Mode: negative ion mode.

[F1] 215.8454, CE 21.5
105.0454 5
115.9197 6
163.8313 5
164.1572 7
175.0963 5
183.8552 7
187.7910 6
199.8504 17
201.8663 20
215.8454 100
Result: Reads as inorganic or metal-containing ion. RT 128 s.

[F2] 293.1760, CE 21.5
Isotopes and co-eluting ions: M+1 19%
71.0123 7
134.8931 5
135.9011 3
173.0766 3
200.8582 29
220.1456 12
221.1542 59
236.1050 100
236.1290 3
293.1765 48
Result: C17H25O4-; most likely C17H26O4 as [M-H]-. No structure assigned. This scan alone may not settle the call. RT 136 s.
Peak assignments: 221.1542: C14H21O2-; 236.1050: C13H16O4-•; 293.1765: C17H25O4- (precursor)

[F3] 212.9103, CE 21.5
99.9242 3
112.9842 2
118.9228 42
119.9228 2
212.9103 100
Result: Reads as inorganic or metal-containing ion. RT 129 s.

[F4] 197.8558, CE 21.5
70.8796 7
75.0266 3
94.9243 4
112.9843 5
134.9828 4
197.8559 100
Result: Reads as inorganic or metal-containing ion. RT 137 s.

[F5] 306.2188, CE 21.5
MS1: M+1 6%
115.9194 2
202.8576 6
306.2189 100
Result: Composition C16H33O3S-; not identified further. What was isolated is the M+1 isotope of that ion. RT 125 s.

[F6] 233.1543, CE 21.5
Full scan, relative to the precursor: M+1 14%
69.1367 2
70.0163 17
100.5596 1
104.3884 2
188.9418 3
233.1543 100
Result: Ion formula probably C15H21O2-. May be an in-source fragment. RT 125 s.

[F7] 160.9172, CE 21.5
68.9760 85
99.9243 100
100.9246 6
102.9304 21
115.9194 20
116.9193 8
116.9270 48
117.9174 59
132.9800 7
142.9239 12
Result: Reads as inorganic or metal-containing ion. The spectrum may be mixed. RT 135 s.

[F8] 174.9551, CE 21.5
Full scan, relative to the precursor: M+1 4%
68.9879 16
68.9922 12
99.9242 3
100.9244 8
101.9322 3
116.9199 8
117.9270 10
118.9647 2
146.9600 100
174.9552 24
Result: Reads as inorganic or metal-containing ion. RT 137 s.

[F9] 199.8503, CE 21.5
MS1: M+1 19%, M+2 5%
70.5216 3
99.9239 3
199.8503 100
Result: Reads as inorganic or metal-containing ion. This scan alone may not settle the call. RT 132 s.

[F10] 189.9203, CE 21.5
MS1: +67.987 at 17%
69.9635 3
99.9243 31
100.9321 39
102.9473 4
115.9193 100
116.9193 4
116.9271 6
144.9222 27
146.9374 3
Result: Reads as inorganic or metal-containing ion. RT 124 s.

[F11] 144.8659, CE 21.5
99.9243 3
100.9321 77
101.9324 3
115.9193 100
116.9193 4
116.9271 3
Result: Reads as inorganic or metal-containing ion. The spectrum may be mixed. RT 132 s.

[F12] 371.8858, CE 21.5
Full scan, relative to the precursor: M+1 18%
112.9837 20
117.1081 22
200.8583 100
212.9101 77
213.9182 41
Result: Reads as inorganic or metal-containing ion. This scan alone may not settle the call. RT 130 s.

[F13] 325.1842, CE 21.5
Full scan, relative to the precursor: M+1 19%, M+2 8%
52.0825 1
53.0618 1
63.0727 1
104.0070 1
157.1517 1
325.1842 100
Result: Composition C18H29O3S-; not identified further. This scan alone may not settle the call. RT 125 s.

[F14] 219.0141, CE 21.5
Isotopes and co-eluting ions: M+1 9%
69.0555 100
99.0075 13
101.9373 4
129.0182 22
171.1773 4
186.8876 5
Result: Reads as inorganic or metal-containing ion. This scan alone may not settle the call. RT 132 s.

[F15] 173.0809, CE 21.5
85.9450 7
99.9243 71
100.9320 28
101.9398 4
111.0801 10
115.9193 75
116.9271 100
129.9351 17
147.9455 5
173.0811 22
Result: Reads as inorganic or metal-containing ion. The spectrum may be mixed. RT 130 s.

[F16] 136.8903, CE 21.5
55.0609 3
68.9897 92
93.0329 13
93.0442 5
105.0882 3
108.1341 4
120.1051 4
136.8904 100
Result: Reads as inorganic or metal-containing ion. This scan alone may not settle the call. RT 126 s.

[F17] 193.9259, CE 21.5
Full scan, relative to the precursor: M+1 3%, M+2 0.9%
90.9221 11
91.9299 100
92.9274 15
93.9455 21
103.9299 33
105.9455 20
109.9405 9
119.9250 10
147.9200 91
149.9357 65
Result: Reads as inorganic or metal-containing ion. RT 131 s.

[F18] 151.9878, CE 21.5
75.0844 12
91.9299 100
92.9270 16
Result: Reads as inorganic or metal-containing ion. This scan alone may not settle the call. RT 129 s.

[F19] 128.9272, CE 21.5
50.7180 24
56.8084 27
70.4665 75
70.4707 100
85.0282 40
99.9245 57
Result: Reads as inorganic or metal-containing ion. This scan alone may not settle the call. The spectrum may be mixed. RT 136 s.

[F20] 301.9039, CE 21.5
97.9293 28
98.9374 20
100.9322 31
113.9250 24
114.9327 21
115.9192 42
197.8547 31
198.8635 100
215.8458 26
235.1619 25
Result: Reads as inorganic or metal-containing ion. RT 133 s.

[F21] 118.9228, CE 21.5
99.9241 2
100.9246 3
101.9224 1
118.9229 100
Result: Reads as inorganic or metal-containing ion. RT 129 s.

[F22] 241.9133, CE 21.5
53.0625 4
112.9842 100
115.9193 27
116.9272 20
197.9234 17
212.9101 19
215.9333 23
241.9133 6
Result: Reads as inorganic or metal-containing ion. RT 137 s.

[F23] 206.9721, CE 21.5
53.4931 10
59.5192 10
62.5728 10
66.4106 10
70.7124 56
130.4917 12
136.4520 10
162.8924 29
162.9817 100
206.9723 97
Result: Reads as inorganic or metal-containing ion. This scan alone may not settle the call. RT 136 s.

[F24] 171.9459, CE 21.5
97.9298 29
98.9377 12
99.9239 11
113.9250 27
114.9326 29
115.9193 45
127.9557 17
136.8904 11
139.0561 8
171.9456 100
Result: Reads as inorganic or metal-containing ion. RT 131 s.

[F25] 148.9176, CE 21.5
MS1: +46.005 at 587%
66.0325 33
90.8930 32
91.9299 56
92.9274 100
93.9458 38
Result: Reads as inorganic or metal-containing ion. RT 127 s.

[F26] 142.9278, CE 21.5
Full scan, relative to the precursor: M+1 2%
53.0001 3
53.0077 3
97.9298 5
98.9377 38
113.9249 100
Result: Reads as inorganic or metal-containing ion. This scan alone may not settle the call. RT 131 s.

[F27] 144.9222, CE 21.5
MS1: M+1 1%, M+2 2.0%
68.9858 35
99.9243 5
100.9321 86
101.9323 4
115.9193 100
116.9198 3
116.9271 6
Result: Reads as inorganic or metal-containing ion. RT 129 s.

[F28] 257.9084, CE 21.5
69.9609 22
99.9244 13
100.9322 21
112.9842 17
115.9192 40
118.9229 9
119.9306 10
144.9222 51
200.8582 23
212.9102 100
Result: Reads as inorganic or metal-containing ion. RT 135 s.

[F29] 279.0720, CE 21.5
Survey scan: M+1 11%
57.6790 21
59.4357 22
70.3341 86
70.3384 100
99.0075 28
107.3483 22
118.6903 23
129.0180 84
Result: Composition C10H15O9-; not identified further. This scan alone may not settle the call. RT 128 s.

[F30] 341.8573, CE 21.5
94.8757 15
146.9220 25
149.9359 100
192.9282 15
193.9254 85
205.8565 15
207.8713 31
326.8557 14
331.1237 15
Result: Reads as inorganic or metal-containing ion. RT 127 s.

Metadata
Source: Solanum lycopersicum
Instrument: Thermo Q Exactive Plus Orbitrap
Treatment: control (no waterlogging)
Extract: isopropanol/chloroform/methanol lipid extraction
Method: C30 reversed phase, negative mode
Strain: Moneymaker
Material: roots
Sample: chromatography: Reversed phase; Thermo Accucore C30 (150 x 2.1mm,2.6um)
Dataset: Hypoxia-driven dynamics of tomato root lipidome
